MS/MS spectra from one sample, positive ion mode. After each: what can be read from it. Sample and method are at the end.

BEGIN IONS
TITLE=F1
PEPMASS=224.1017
83.0497 4 C5H7O+ loss of C5H7N3O2
84.0808 7 C5H10N+ loss of C5H4N2O3
94.0672 6
95.0496 18 C6H7O+ loss of C4H7N3O2
98.0362 13
105.0330 6 C7H5O+ loss of C3H9N3O2
108.0452 7 C6H6NO+ loss of C4H8N2O2
111.0436 19 C6H7O2+ loss of C4H7N3O
112.0509 100 C4H6N3O+ loss of C6H8O2
113.0579 29
114.0659 77 C4H8N3O+ loss of C6H6O2
115.0691 7
122.0602 37 C7H8NO+ loss of C3H6N2O2
123.0586 5
123.0918 6 C7H11N2+ loss of C3H3NO3
129.1026 5
136.0743 8 C8H10NO+ loss of C2H4N2O2
150.0537 10 C8H8NO2+ loss of C2H6N2O
161.0713 6 C9H9N2O+ loss of CH5NO2
163.0779 6
164.0815 22 C8H10N3O+ loss of C2H4O2
206.0913 37 C10H12N3O2+ loss of H2O
END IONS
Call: C10H14N3O3+; most likely C10H13N3O3 as [M+H]+. No structure assigned. Confidence 0.74. RT = 27 s.
Possible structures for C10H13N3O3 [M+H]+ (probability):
- CN1C(N)=NC(=O)C1Cc1ccc(CO)o1 (in silico) (11%)
- other (89%)

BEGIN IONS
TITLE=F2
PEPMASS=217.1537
70.0664 14 C4H8N+ loss of C6H13NO3
71.0706 9
72.0833 100
84.0822 48 C5H10N+ loss of C5H11NO3
91.0545 7 C7H7+ loss of C3H14N2O3
100.0754 8 C5H10NO+ loss of C5H11NO2
101.0597 11 C5H9O2+ loss of C5H12N2O
110.0977 9 C7H12N+ loss of C3H9NO3
112.0774 14
114.0639 6
116.0707 35 C5H10NO2+ loss of C5H11NO
118.0891 8
120.0800 10 C8H10N+ loss of C2H11NO3
124.0750 6 C7H10NO+ loss of C3H11NO2
129.1029 11 C6H13N2O+ loss of C4H8O2
130.0871 17 C6H12NO2+ loss of C4H9NO
131.0609 8
138.0920 28 C8H12NO+ loss of C2H9NO2
140.1057 10 C8H14NO+ loss of C2H7NO2
148.0611 29
154.1211 14 C9H16NO+ loss of CH5NO2
182.1195 10
END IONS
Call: C10H21N2O3+; most likely C10H20N2O3 as [M+H]+. No structure assigned. Likely class: Carboxylic acids and derivatives. Confidence 0.76. RT = 25 s

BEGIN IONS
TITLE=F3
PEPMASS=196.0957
83.0621 8
84.0467 4
84.0818 11 C5H10N+ loss of C5H4O3
96.0452 46 C5H6NO+ loss of C5H8O2
101.0601 7 C5H9O2+ loss of C5H5NO
109.0395 5
109.0737 3
110.0712 20
123.0428 16 C7H7O2+ loss of C3H7NO
124.0520 4
126.0551 6 C6H8NO2+ loss of C4H6O
131.0171 3
138.0661 100
139.0656 9
148.0752 4 C9H10NO+ loss of CH4O2
149.1094 6
152.0718 4 C8H10NO2+ loss of C2H4O
178.0997 3
END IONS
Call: C10H14NO3+; most likely C10H13NO3 as [M+H]+. No structure assigned. This scan alone may not settle the call. Confidence 0.83. RT = 24 s

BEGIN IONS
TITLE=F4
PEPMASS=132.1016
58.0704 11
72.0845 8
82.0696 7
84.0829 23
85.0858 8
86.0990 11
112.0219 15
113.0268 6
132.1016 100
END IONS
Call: Tentative composition C6H14NO2+. This scan alone may not settle the call. RT = 16 s

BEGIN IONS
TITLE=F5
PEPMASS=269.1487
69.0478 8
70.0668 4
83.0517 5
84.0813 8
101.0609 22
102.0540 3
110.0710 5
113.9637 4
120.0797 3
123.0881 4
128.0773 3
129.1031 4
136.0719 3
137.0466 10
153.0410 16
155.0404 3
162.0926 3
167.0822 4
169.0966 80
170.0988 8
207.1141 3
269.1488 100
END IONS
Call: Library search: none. Candidate ion formulas, none certain: C13H21N2O4+ (68% of fragment height). By mass alone: 101.0609 C5H9O2+, 84.0813 C5H10N+. RT = 38 s

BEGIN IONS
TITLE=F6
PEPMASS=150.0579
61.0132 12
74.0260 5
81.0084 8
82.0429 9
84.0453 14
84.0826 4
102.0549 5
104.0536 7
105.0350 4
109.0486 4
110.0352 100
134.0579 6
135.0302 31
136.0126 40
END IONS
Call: Tentative composition C5H12NO2S+. Some main peaks are unassigned, so the spectrum may be mixed. RT = 21 s

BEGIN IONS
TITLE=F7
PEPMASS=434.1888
102.0574 9
110.0712 10 C5H8N3+
116.0719 9 C5H10NO2+
117.0552 11 C5H9O3+
120.0807 21 C8H10N+
127.0867 14 C6H11N2O+
136.0767 12 C8H10NO+
153.0405 34
159.0616 11
166.0848 21
169.0961 39 C8H13N2O2+
173.1656 8 C9H21N2O+
201.0683 49
235.0569 10
272.1411 14
289.1724 12
306.1273 12
323.1548 13
374.1683 12 C15H28N5O2S2+ loss of C2H4O2
392.1755 18 C15H30N5O3S2+ loss of C2H2O
416.1750 11 C17H30N5O3S2+ loss of H2O
434.1875 100 C17H32N5O4S2+ precursor
END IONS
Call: C17H32N5O4S2+; most likely C17H31N5O4S2 as [M+H]+. No structure assigned. This scan alone may not settle the call. Confidence 0.80. RT = 30 s

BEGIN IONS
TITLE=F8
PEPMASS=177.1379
84.0824 26
94.0661 100 C6H8N+ loss of C5H9N
95.0695 7
120.0807 18 C8H10N+ loss of C3H7N
132.0812 7 C9H10N+ loss of C2H7N
134.0961 11 C9H12N+ loss of C2H5N
177.1376 8 C11H17N2+ precursor
END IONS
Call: C11H17N2+; most likely C11H16N2 as [M+H]+. No structure assigned. Confidence 0.84. RT = 14 s

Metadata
Organism: Homo sapiens
MS platform: maXis
Preparation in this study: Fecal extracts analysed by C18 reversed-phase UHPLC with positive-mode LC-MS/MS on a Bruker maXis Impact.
Sample metadata: material: feces; treatment: ketone supplementation with ketogenic diet; time: post supplementation; method: C18 RP-UHPLC, positive mode, Bruker maXis Impact
Data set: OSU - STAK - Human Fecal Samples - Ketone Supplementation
